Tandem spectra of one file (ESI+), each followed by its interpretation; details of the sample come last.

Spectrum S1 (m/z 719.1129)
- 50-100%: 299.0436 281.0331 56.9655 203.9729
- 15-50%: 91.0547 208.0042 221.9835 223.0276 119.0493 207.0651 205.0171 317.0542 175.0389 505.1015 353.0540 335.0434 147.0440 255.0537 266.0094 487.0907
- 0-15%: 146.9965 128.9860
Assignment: Low-mass fragments fit 91.0547 C7H7+. It comes off at 9.0 min.

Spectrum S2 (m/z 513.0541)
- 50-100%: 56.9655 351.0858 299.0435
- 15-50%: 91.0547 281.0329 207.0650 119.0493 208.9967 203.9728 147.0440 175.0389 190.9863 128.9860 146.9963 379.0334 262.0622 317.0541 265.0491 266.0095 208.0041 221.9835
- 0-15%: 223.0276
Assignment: Probably not a sample metabolite as such: calcium adduct ion, CaC18H18N4O10Na+. It comes off at 9.0 min.

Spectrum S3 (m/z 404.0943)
- 50-100%: 207.0651 [C11H11O4+] 229.0470 [C11H10NaO4+] 91.0547 [C7H7+]
- 15-50%: 119.0493 [C8H7O+] 147.0440 [C9H7O2+] 157.0107 [C4H6NaO5+] 175.0389 [C10H7O3+]
- 0-15%: 149.0233 [C8H5O3+] 65.0392 [C5H5+]
Assignment: Ion formula probably C17H19NNaO9+. It comes off at 9.0 min.

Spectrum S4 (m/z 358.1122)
- 50-100%: 207.0650 [C11H11O4+] 91.0547 [C7H7+]
- 15-50%: 175.0389 [C10H7O3+] 119.0493 [C8H7O+] 147.0440 [C9H7O2+]
- 0-15%: 65.0392 [C5H5+] 132.0206 149.0233 [C8H5O3+] 179.0703 [C10H11O3+]
Assignment: Likely Sinapoyl malate, COc1cc(C=CC(=O)OC(CC(=O)O)C(=O)O)cc(OC)c1O or a close isomer (C15H16O9, [M+NH4]+). It comes off at 9.0 min.
Possible structures (probability): 0.27 Sinapoyl malate, COc1cc(C=CC(=O)OC(CC(=O)O)C(=O)O)cc(OC)c1O as [M+NH4]+ | 0.04 COc1cc(C=CC(=O)OCCOCCO[N+](=O)[O-])cc(OC)c1O as [M+H]+ (in silico) | 0.69 other

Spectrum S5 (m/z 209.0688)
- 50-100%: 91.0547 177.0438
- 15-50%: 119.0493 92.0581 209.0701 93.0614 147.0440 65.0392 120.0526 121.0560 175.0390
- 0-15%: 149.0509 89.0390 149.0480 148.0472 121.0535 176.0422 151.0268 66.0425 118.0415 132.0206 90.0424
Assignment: Neutral losses: CH4O to 177.0438, C2H4O2 to 149.0480. Low-mass fragments fit 91.0547 C7H7+, 89.0390 C7H5+, 65.0392 C5H5+. It comes off at 9.0 min.

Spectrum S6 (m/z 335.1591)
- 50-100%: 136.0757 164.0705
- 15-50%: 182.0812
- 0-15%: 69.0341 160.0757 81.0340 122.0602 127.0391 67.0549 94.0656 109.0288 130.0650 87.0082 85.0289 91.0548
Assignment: Tentative formulas, best first: C17H23N2O5+ (score 0.52, explains 95%). If right, neutral C17H22N2O5, [M+H]+. Assuming C17H23N2O5+: main product ions: 182.0812 C9H12NO3+, 164.0705 C9H10NO2+, 160.0757 C10H10NO+, 136.0757 C8H10NO+, 130.0650 C9H8N+, 127.0391 C6H7O3+, 122.0602 C7H8NO+, 109.0288 C6H5O2+, 94.0656 C6H8N+, 91.0548 C7H7+, 87.0082 C3H3O3+, 85.0289 C4H5O2+, 81.0340 C5H5O+, 69.0341 C4H5O+, 67.0549 C5H7+. It comes off at 9.0 min.

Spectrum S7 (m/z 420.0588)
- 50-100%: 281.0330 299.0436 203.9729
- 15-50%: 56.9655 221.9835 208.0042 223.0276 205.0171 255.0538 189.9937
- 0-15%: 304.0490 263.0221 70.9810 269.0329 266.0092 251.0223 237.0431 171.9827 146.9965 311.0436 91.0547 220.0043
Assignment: Reads as metal adduct ion. It comes off at 9.0 min.

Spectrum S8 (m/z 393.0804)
- 50-100%: 235.0600 [C12H11O5+] 333.0601
- 15-50%: 103.0545 [C8H7+] 174.0311 [C10H6O3+•] 147.0440 [C9H7O2+] 162.0311 [C9H6O3+•] 146.0362 [C9H6O2+•] 115.0545 [C9H7+] 220.0365 [C11H8O5+•]
- 0-15%: 277.0704 [C14H13O6+] 118.0415 [C8H6O+•] 175.0389 [C10H7O3+] 131.0492 [C9H7O+] 189.0544 [C11H9O3+] 91.0546 [C7H7+] 145.0647 [C10H9O+] 231.0651 [C13H11O4+] 119.0493 [C8H7O+] 217.0493 [C12H9O4+] 259.0600 [C14H11O5+] 117.0701 [C9H9+] 157.0284
Assignment: Ion formula probably C18H17O10+. It comes off at 9.0 min.

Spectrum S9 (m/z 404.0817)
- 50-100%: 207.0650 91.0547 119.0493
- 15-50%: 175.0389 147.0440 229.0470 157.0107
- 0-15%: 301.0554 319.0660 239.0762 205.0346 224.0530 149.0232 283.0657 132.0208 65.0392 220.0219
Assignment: Low-mass fragments fit 91.0547 C7H7+. Tentative formulas, best first: C12H20N3NaO9P+ (score 0.49, explains 100%). It comes off at 9.0 min.

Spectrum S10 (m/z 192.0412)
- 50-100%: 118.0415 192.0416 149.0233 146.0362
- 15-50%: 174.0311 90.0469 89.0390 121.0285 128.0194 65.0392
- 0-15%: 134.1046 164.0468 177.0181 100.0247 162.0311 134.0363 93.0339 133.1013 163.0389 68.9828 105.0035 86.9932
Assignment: Neutral losses: H2O to 174.0311, CO to 164.0468, CH2O2 to 146.0362, C2H2O3 to 118.0415. Low-mass fragments fit 93.0339 C6H5O+, 89.0390 C7H5+, 65.0392 C5H5+. It comes off at 9.0 min.

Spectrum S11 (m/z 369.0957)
- 50-100%: 369.0966 [C20H17O7+ precursor] 309.0754 [C18H13O5+ loss of C2H4O2]
- 15-50%: 220.0517 [C15H8O2+•] 248.0466 221.0595 [C15H9O2+] 165.0698 [C13H9+] 265.0493 [C16H9O4+] 337.0704 [C19H13O6+ loss of CH4O] 249.0542 266.0571 237.0544 [C15H9O3+] 192.0568 [C14H8O+•] 251.0338
- 0-15%: 223.0388 207.0650 [C11H11O4+] 181.0647 [C13H9O+] 263.0700 [C17H11O3+] 359.1121 294.0524 [C17H10O5+•] 341.1017 [C19H17O6+ loss of CO] 209.0596 [C14H9O2+] 238.0623 [C15H10O3+•]
Assignment: Ion formula probably C20H17O7+. It comes off at 9.0 min.

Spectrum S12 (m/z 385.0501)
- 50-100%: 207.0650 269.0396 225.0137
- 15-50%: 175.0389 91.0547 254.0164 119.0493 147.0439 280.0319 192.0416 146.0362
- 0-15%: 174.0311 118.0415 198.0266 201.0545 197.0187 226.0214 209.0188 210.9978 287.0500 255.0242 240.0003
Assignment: Reads as metal adduct ion. It comes off at 9.1 min.

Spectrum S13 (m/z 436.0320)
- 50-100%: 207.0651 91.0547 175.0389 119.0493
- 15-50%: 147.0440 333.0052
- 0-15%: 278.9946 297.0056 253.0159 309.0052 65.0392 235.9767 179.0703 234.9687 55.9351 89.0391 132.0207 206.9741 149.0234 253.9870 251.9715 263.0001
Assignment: Low-mass fragments fit 91.0547 C7H7+, 89.0391 C7H5+, 65.0392 C5H5+. It comes off at 9.1 min.

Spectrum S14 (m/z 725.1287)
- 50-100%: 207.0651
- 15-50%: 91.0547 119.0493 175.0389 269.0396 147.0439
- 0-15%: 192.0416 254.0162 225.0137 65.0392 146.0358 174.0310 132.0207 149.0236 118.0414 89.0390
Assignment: Low-mass fragments fit 91.0547 C7H7+, 65.0392 C5H5+. It comes off at 9.1 min.

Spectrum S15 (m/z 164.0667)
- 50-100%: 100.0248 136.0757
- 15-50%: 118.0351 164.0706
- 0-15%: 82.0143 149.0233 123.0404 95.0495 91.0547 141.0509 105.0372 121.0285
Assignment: Low-mass fragments fit 95.0495 C6H7O+, 91.0547 C7H7+. It comes off at 9.1 min.

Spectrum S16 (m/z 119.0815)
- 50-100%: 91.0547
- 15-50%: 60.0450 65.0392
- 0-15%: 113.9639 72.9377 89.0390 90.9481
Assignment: Ion formula probably C4H11N2O2+. Much of the strong signal is not assigned to this ion. It comes off at 9.1 min.

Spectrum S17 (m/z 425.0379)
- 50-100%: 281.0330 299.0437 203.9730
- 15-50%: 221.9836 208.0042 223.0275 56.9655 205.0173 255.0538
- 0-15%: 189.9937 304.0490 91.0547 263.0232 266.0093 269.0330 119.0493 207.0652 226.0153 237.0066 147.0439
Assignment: Tentative formulas, best first: C14H17O13S+ (score 0.83, explains 90%). If right, neutral C14H16O13S, [M+H]+. Assuming C14H17O13S+: main product ions: 281.0330 C9H13O8S+, 269.0330 C8H13O8S+, 263.0232 C9H11O7S+, 237.0066 C7H9O7S+, 223.0275 C7H11O6S+, 207.0652 C11H11O4+, 205.0173 C7H9O5S+, 147.0439 C9H7O2+, 119.0493 C8H7O+, 91.0547 C7H7+. It comes off at 9.1 min.

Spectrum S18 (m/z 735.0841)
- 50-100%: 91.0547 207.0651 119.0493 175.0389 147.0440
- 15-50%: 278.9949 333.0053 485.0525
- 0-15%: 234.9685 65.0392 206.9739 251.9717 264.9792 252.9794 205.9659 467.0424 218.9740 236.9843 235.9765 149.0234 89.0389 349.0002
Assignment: Low-mass fragments fit 91.0547 C7H7+, 89.0389 C7H5+, 65.0392 C5H5+. It comes off at 9.1 min.

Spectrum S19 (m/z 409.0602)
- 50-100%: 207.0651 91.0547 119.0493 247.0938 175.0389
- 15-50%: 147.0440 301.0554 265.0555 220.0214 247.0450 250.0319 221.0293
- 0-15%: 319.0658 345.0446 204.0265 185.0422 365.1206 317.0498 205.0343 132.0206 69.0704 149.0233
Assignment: Probably not a sample metabolite as such: calcium adduct ion, CaC9H20N3O11Na+. It comes off at 9.1 min.

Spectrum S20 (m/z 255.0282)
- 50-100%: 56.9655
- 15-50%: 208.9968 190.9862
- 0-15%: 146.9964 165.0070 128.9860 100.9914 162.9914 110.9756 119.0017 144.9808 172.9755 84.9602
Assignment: Probably not a sample metabolite as such: calcium adduct ion, CaC8H11N2O5+. It comes off at 9.1 min.

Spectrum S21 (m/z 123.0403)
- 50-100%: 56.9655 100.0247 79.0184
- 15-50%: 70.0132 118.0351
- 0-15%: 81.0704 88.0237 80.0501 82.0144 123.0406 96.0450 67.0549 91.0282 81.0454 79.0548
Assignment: No confident match or formula. It comes off at 9.1 min.

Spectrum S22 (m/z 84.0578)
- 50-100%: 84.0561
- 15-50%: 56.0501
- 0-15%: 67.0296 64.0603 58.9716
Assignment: Low-mass fragments fit 67.0296 C3H3N2+, 56.0501 C3H6N+. It comes off at 9.2 min.

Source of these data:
Sample origin: Arabidopsis thaliana
Instrument: Q Exactive
Time: 3 h after wounding
Genotype: wild type (Col)
Material: leaves
Treatment: wounding
Extract: methanol-water (1:1)
Method: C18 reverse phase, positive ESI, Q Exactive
Setting: ambient light
Project: Athaliana WT mutant 0-6h positive mode
Repository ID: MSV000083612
